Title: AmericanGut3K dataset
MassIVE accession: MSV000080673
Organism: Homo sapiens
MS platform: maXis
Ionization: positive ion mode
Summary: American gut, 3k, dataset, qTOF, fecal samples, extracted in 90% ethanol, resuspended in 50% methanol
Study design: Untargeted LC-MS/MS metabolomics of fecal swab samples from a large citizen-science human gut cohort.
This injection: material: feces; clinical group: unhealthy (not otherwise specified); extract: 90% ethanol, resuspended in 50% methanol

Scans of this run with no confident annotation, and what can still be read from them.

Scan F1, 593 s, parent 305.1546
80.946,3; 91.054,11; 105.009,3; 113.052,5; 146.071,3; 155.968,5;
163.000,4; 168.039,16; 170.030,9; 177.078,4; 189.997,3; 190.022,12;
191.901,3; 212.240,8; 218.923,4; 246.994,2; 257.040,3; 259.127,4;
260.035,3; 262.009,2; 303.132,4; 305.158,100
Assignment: Small ions: 91.054 C7H7+. Possible markers: 91.054 (benzyl or tropylium).

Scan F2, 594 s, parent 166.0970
80.948,2; 83.064,2; 84.038,4; 85.037,2; 107.060,2; 107.968,2;
124.086,81 (C6H10N3+ (loss of C2H2O)); 125.074,4; 125.091,6; 148.082,6; 149.068,2; 166.098,100 (C8H12N3O+ (precursor))
Assignment: Likely formula C8H11N3O ([M+H]+, ion C8H12N3O+). A better scan would help confirm this.

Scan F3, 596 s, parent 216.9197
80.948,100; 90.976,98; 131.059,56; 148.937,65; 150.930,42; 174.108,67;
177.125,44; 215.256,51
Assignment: Likely inorganic or metal-containing ion. A better scan would help confirm this.

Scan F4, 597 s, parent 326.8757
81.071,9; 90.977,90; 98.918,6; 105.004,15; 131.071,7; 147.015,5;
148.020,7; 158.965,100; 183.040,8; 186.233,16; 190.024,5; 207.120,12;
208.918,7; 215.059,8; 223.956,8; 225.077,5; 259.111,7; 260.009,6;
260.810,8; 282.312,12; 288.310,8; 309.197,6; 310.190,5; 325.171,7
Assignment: Reads as salt cluster ion (C2H4O4Cl2F3Na3K+). A better scan would help confirm this.

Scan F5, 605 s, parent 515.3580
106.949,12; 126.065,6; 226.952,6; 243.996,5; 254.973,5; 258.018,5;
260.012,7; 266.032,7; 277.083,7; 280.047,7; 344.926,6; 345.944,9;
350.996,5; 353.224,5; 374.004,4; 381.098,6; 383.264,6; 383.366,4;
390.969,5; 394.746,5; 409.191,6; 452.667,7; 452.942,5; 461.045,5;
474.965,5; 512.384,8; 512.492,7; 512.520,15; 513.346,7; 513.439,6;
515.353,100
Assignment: Tentative composition C28H51O8+. A better scan would help confirm this.

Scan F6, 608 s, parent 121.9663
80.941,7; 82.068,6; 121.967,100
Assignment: Likely inorganic or metal-containing ion. A better scan would help confirm this.

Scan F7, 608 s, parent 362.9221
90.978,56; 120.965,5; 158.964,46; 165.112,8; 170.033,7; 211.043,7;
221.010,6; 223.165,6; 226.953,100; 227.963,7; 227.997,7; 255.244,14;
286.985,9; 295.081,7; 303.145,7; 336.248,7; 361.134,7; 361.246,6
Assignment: Likely inorganic or metal-containing ion.

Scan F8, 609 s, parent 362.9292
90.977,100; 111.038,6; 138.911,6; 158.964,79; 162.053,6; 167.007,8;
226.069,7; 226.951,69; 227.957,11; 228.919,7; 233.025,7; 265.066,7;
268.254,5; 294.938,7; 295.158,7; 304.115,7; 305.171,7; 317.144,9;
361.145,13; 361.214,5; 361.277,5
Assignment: Likely inorganic or metal-containing ion.

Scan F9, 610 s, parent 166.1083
83.061,8 (C4H7N2+ (loss of C3H5N3)); 84.044,5; 120.083,5; 123.089,4; 124.088,100 (C6H10N3+ (loss of CH2N2)); 125.082,12 (C5H9N4+ (loss of C2H3N));
126.073,6; 148.087,9
Assignment: Tentative composition C7H12N5+. The call may need more than this one scan.
Structure candidates for C7H11N5 [M+H]+, most likely first: 2-(4,6-dimethylpyrimidin-2-yl)guanidine, Cc1cc(C)nc(N=C(N)N)n1: 0.15 | 2-(2,6-dimethylpyrimidin-4-yl)guanidine, Cc1cc(N=C(N)N)nc(C)n1: 0.06 | not listed: 0.79

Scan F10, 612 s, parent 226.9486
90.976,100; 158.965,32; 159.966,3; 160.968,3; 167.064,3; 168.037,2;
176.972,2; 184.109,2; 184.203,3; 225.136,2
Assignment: Likely inorganic or metal-containing ion. A better scan would help confirm this.

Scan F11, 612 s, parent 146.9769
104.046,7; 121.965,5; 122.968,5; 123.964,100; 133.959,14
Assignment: Likely inorganic or metal-containing ion.

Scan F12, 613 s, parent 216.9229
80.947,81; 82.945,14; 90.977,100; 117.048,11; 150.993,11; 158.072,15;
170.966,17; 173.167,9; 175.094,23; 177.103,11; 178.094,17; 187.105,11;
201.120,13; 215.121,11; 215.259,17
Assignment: Tentative composition C5H4Cl3O3+. A better scan would help confirm this.

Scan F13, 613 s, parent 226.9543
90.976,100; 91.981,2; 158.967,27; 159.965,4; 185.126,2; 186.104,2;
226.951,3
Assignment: Reads as salt cluster ion (C3HO4F3Na3+).

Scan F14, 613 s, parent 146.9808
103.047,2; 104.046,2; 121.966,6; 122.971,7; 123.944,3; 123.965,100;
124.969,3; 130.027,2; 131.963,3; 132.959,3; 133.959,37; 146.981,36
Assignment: Likely inorganic or metal-containing ion.

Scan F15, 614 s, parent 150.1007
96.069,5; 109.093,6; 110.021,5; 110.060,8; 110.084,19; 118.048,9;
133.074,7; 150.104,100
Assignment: Precursor loses NH3 to 133.074, 3 H2O to 96.069.

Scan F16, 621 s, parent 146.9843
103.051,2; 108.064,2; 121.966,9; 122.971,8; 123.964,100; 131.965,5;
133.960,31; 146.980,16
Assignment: Likely inorganic or metal-containing ion.
